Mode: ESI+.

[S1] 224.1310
m/z 77.0535[8.83], 91.0542[95.17] [C7H7+], 93.0697[52.98] [C7H9+], 103.0535[12.25] [C8H7+], 106.0642[8.26] [C7H8N+], 114.9552[20.80], 115.0521[10.54], 117.0641[9.40], 117.9885[9.40], 119.0498[22.79] [C8H7O+], 121.0640[43.58] [C8H9O+], 124.1018[8.54], 132.9533[18.52], 133.9736[14.82], 135.0550[8.54], 152.9712[12.54], 155.9759[14.82], 163.0823[8.54], 165.0536[100.00] [C9H9O3+ (loss of C3H9N)], 166.0594[41.60], 200.9737[9.69], 224.1307[91.75] [C12H18NO3+ (precursor)].
Assignment: Best ion formula, uncertain: C12H18NO3+. Elutes at 13.3 min.

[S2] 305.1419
m/z 81.0355[4.82] [C5H5O+], 107.0127[4.52], 109.0288[13.55] [C6H5O2+], 113.0621[2.03], 137.0243[11.25] [C7H5O3+], 165.0195[16.74] [C8H5O4+], 166.0190[2.21], 193.0135[100.00] [C9H5O5+], 194.0179[11.74], 211.0239[38.16], 212.0274[6.61], 234.0400[8.03], 235.0624[2.25], 253.0700[2.70], 305.1415[7.93] [C17H21O5+ (precursor)].
Assignment: Best ion formula, uncertain: C17H21O5+. Elutes at 13.4 min.

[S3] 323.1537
m/z 81.0338[7.18] [C5H5O+], 107.0118[4.32], 109.0286[14.22] [C6H5O2+], 137.0245[13.35] [C7H5O3+], 165.0187[31.79] [C8H5O4+], 166.0214[3.23], 193.0128[100.00] [C9H5O5+], 194.0173[8.32], 211.0241[33.25] [C9H7O6+], 211.0498[2.94], 212.0242[3.51], 234.0398[4.02], 235.0576[2.02], 253.0712[2.75], 305.1385[47.27] [C17H21O5+ (loss of H2O)], 306.1413[11.01], 323.1494[30.96] [C17H23O6+ (precursor)].
Assignment: Ion C17H23O6+, likely [M+H]+ of C17H22O6; structure open. Elutes at 13.4 min.

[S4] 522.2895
m/z 81.0683[2.64], 88.0383[6.59] [C3H6NO2+], 95.0854[4.53] [C7H11+], 98.9845[7.70] [H4O4P+], 106.0491[12.46] [C3H8NO3+], 109.1019[3.35], 155.0096[8.63] [C3H8O5P+], 173.0208[7.37] [C3H10O6P+], 184.0724[5.36] [C5H15NO4P+], 245.2238[6.03] [C18H29+], 260.0535[8.56], 263.2350[20.57] [C18H31O+], 264.2413[3.97], 337.2749[100.00] [C21H37O3+], 337.3130[6.87] [C22H41O2+], 337.3321[3.80], 338.2757[16.47], 339.2832[3.11], 350.2686[10.99] [C21H36NO3+], 417.2386[17.65] [C21H38O6P+], 504.2726[11.00] [C24H43NO8P+ (loss of H2O)], 505.2736[3.07].
Assignment: Tentatively the lipid LPS 18:2 (C24H44NO9P, [M+H]+). Elutes at 13.9 min.

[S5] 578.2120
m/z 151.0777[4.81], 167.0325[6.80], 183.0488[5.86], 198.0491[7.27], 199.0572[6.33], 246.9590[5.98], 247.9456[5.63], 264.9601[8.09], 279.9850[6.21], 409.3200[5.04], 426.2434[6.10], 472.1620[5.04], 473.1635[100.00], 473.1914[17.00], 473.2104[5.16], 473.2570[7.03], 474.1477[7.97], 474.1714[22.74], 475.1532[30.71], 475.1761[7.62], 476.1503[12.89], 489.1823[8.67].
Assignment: Formula candidates: C28H37ClN3O6S+, score 0.09. Elutes at 14.0 min.

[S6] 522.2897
m/z 81.0697[3.67], 88.0399[7.40] [C3H6NO2+], 95.0862[4.86] [C7H11+], 98.9837[9.30] [H4O4P+], 106.0501[8.10] [C3H8NO3+], 107.0860[2.97], 109.1000[3.12], 155.0072[5.28], 173.0189[4.32], 184.0713[8.22] [C5H15NO4P+], 184.0765[6.13] [C12H10NO+], 260.0547[4.20], 263.2389[8.72] [C18H31O+], 337.2745[100.00] [C21H37O3+], 337.2997[11.07], 337.3611[2.47], 338.2788[14.77], 350.2680[10.33] [C21H36NO3+], 417.2375[11.03] [C21H38O6P+], 504.2707[9.88] [C24H43NO8P+ (loss of H2O)], 520.3464[3.16], 522.2834[12.19] [C24H45NO9P+ (precursor)].
Assignment: Probably LPS 18:2, C24H44NO9P, as [M+H]+. Elutes at 14.0 min.

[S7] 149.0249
m/z 76.9192[1.56], 80.0217[1.72], 92.0218[1.78], 93.0354[8.34] [C6H5O+ (loss of C2O2)], 109.0294[3.45], 111.0482[5.87], 118.9665[2.64], 121.0286[77.34] [C7H5O2+ (loss of CO)], 121.0379[25.34], 122.0312[5.33], 123.9658[2.91], 138.9882[2.21], 149.0235[100.00] [C8H5O3+ (precursor)].
Assignment: Best ion formula, uncertain: C8H5O3+. This scan alone may not settle the call. Elutes at 14.3 min.

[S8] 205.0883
m/z 116.9730[4.58], 121.0291[15.67] [C7H5O2+ (loss of C5H8O)], 134.9678[5.81], 135.9658[14.78], 136.9689[5.63], 136.9850[5.28], 148.9708[8.28], 149.0230[100.00] [C8H5O3+ (loss of C4H8)], 150.0281[13.73], 151.0269[4.75], 151.9867[6.69], 152.9841[5.81], 153.9721[4.58], 157.0245[5.46], 164.0376[4.75], 166.0475[6.51], 167.0324[11.27], 172.9752[4.75], 175.0288[4.75], 179.0701[4.58] [C10H11O3+ (loss of C2H2)], 180.0567[5.63], 191.0830[4.93].
Assignment: Best ion formula, uncertain: C12H13O3+. Elutes at 14.4 min.

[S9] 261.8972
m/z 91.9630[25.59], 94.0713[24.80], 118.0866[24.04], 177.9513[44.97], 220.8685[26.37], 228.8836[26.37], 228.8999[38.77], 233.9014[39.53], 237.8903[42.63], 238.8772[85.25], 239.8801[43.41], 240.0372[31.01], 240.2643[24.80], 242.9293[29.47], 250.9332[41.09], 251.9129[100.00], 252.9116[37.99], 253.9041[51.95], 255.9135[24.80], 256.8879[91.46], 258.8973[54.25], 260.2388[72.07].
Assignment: Precursor loses CO to 233.9014. Elutes at 14.4 min.

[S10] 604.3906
m/z 87.0424[14.88] [C4H7O2+], 163.0736[15.49] [C10H11O2+], 177.1286[100.00] [C12H17O+], 178.1372[7.36], 207.1012[46.92] [C12H15O3+], 208.1061[10.58], 217.1225[21.94] [C14H17O2+], 218.1276[7.36], 219.1326[9.36], 219.1441[6.44], 263.1612[45.85], 263.1739[30.98], 263.1978[7.21] [C17H27O2+], 264.1632[6.13], 315.1621[11.81], 337.9597[8.28], 475.2400[20.86], 531.2834[10.28], 531.3097[9.36], 555.6813[6.90], 587.2264[6.90], 588.3599[6.44] [C33H50NO8+ (loss of CH4)].
Assignment: Best ion formula, uncertain: C34H54NO8+. Class: Benzene and substituted derivatives. Elutes at 14.6 min.

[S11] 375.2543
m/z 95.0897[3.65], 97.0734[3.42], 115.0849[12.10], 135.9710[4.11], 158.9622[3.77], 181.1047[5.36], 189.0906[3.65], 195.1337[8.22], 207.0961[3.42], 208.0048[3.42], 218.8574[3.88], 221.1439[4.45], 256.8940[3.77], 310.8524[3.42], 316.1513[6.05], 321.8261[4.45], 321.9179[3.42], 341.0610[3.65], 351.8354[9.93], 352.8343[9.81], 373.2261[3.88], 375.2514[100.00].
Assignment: Fragments with one fitting formula: 115.0849 C5H11N2O+. Elutes at 14.6 min.

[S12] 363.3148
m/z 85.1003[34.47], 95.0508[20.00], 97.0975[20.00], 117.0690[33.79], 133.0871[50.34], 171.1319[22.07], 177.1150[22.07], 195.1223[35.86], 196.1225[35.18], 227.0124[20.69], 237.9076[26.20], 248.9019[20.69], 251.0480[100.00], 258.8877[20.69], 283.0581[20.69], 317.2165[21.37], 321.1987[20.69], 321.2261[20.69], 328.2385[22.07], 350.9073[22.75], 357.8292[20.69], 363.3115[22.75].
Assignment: Fragments with one fitting formula: 95.0508 C6H7O+, 85.1003 C6H13+. Elutes at 14.9 min.

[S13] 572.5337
m/z 121.1006[14.71] [C9H13+], 177.1204[11.80], 177.1276[11.22] [C12H17O+], 221.1388[10.26], 264.2684[41.41] [C18H34N+], 264.2806[23.22], 265.2519[9.87] [C18H33O+], 265.2903[11.42] [C19H37+], 270.2815[24.00] [C17H36NO+], 272.2676[10.06], 282.2840[77.42], 300.2916[22.84] [C18H38NO2+], 301.2901[9.68] [C22H37+], 371.2295[41.20], 411.3081[10.45], 536.4824[11.80], 537.5154[11.22], 554.4249[12.39], 554.5137[100.00] [C34H68NO4+ (loss of H2O)], 555.5194[28.06], 556.4931[10.26] [C33H66NO5+ (loss of CH4)], 570.4615[13.35].
Assignment: Best ion formula, uncertain: C34H70NO5+. Elutes at 15.3 min.

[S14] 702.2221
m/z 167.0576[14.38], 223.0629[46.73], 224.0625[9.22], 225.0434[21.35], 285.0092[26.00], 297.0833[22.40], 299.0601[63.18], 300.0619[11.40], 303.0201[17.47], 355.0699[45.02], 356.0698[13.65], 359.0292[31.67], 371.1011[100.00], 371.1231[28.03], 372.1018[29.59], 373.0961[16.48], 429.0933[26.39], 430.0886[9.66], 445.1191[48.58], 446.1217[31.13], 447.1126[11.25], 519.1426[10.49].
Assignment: Reads as siloxane background ion. Elutes at 15.4 min.

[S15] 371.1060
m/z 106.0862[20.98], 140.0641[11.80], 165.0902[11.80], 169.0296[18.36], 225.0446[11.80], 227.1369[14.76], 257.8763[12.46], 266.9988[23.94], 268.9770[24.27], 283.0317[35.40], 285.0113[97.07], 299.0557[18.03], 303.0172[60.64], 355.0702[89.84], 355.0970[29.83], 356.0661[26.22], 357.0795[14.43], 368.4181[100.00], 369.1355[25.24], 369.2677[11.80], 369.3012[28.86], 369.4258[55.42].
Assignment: Precursor loses C6H10O4 to 225.0446. Fragments with one fitting formula: 106.0862 C4H12NO2+. Elutes at 15.6 min.

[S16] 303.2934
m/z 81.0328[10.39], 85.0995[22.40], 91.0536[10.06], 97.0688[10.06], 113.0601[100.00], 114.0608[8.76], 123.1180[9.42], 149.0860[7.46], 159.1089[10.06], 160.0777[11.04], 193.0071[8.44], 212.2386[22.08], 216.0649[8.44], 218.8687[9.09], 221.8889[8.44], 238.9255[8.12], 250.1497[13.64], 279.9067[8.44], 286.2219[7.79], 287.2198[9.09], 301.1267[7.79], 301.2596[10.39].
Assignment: Fragments with one fitting formula: 85.0995 C6H13+. Formula candidates: C18H39O3+, score 0.19. Elutes at 15.7 min.

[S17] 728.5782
m/z 107.0838[3.23], 147.1179[3.81], 247.2370[6.60], 259.2422[19.19] [C19H31+], 264.2712[3.72], 272.2589[13.35] [C16H34NO2+], 276.2699[100.00] [C19H34N+], 276.3206[3.87], 277.2734[31.01], 278.2761[2.99], 294.2803[10.30] [C19H36NO+], 368.3141[5.57] [C22H42NO3+], 530.4909[14.94] [C35H64NO2+], 531.4925[6.91], 548.5046[46.95] [C35H66NO3+], 549.5084[15.01], 710.5562[64.65] [C41H76NO8+ (loss of H2O)], 710.6554[4.18], 710.6814[3.54], 711.5624[30.79], 712.5417[4.07] [C40H74NO9+ (loss of CH4)], 712.5737[8.18].
Assignment: Probably HexCer 35:2;O3, C41H77NO9, as [M+H]+. This scan alone may not settle the call. Elutes at 15.8 min.

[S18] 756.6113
m/z 96.0812[7.80] [C6H10N+], 161.1342[5.31] [C12H17+], 259.2412[14.58] [C19H31+], 276.2673[100.00] [C19H34N+], 276.3059[6.77], 277.2728[26.10], 283.2617[12.15] [C18H35O2+], 294.2748[9.33], 300.2857[10.80], 341.0725[7.48], 396.3500[11.13] [C24H46NO3+], 558.5089[5.88] [C33H68NO5+], 558.5370[9.66], 559.5284[5.76], 576.5344[43.92] [C37H70NO3+], 576.5696[9.66] [C38H74NO2+], 577.5350[12.47], 577.5523[6.59] [C38H73O3+], 577.5787[7.23], 738.5434[8.25], 738.5947[42.19] [C43H80NO8+ (loss of H2O)], 739.5897[23.85].
Assignment: Tentatively the lipid HexCer 37:2;O3 (C43H81NO9, [M+H]+). Elutes at 15.8 min.

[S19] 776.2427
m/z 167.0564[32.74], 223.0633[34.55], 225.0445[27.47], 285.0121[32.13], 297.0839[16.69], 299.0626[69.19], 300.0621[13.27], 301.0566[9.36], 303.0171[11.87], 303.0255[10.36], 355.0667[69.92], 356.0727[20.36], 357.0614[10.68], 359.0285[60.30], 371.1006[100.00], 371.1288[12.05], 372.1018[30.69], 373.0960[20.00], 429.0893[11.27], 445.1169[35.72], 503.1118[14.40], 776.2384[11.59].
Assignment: Reads as siloxane background ion. Elutes at 16.0 min.

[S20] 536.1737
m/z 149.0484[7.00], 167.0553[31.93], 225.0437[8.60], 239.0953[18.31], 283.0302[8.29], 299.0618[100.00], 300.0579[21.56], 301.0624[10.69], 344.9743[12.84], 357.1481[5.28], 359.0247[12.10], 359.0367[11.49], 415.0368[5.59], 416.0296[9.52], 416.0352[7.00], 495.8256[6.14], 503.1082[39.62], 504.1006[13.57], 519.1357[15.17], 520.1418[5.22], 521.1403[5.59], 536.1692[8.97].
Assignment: Reads as siloxane background ion. Elutes at 16.1 min.

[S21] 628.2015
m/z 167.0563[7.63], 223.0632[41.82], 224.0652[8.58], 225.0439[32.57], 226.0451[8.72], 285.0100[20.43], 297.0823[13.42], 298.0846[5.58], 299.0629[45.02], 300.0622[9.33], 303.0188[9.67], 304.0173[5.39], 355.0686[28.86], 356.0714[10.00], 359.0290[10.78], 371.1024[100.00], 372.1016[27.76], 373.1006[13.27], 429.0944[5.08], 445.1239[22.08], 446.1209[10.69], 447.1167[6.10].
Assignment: Reads as siloxane background ion. Elutes at 16.3 min.

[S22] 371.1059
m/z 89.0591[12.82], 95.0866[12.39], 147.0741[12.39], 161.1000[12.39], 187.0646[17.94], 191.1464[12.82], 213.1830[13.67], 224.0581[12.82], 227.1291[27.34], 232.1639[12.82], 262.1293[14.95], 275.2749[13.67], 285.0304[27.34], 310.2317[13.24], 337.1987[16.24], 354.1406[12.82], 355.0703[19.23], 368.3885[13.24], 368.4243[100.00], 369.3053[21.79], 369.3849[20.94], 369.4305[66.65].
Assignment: Fragments with one fitting formula: 95.0866 C7H11+, 89.0591 C4H9O2+. Elutes at 16.3 min.
